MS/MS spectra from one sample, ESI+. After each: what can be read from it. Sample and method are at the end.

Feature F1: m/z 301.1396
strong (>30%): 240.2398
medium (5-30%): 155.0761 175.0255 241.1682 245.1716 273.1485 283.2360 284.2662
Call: Best ion formula, uncertain: C16H22NaO4+. This ion alone may not settle the call. tR 947 s.

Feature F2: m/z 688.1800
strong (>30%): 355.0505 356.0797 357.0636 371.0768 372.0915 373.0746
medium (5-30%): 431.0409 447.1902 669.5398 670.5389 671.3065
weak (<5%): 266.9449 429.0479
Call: Likely siloxane background ion. A better scan would help confirm this. tR 955 s.

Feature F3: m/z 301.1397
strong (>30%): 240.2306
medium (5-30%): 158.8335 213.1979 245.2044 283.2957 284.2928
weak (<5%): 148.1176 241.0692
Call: Composition C16H22NaO4+; not identified further. This ion alone may not settle the call. tR 973 s.

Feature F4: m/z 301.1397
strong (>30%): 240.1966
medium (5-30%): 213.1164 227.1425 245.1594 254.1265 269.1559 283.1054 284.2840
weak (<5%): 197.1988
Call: Composition C16H22NaO4+; not identified further. This ion alone may not settle the call. tR 917 s.

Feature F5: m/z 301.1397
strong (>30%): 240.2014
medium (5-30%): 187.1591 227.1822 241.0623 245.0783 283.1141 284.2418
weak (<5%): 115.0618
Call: Composition C16H22NaO4+; not identified further. This ion alone may not settle the call. tR 938 s.

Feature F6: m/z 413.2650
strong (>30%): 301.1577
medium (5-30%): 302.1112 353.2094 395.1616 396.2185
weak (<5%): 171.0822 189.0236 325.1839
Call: Best ion formula, uncertain: C24H38NaO4+. This ion alone may not settle the call. tR 927 s.

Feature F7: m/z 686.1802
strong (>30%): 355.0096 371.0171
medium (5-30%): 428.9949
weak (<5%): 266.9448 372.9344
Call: Likely siloxane background ion. A better scan would help confirm this. tR 954 s.

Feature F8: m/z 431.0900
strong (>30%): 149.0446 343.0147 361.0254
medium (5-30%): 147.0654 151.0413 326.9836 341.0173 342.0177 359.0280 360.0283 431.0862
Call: Likely inorganic or metal-containing ion. A better scan would help confirm this. tR 972 s.

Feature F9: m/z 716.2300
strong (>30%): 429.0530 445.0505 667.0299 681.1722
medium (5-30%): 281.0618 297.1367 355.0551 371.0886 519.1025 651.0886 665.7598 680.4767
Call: Likely siloxane background ion. A better scan would help confirm this. tR 901 s.

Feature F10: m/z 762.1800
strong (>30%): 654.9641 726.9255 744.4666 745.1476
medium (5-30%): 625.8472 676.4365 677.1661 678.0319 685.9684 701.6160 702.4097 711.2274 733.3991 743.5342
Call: Likely siloxane background ion. A better scan would help confirm this. tR 883 s.

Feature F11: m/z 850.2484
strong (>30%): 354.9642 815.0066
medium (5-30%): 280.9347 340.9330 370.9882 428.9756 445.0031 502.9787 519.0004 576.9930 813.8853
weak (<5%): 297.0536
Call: Likely siloxane background ion. A better scan would help confirm this. tR 935 s.

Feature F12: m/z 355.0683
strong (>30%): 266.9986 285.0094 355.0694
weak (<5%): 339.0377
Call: Likely siloxane background ion. tR 941 s.

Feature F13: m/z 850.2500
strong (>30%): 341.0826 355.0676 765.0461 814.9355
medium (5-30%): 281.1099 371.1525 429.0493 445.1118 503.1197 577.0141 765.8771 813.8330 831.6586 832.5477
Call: Likely siloxane background ion. A better scan would help confirm this. tR 956 s.

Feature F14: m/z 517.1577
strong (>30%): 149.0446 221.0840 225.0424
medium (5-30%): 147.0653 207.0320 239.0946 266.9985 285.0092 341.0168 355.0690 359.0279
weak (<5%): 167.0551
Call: Likely siloxane background ion. tR 918 s.

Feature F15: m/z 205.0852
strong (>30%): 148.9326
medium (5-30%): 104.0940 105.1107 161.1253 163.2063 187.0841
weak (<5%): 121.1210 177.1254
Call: Best ion formula, uncertain: C12H13O3+. A better scan would help confirm this. Some main peaks are unassigned, so the spectrum may be mixed. tR 913 s.

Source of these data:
Acquired on: LTQ Velos ETD
Run type: blank
Method: LC-MS/MS lipidomics, positive mode
Project: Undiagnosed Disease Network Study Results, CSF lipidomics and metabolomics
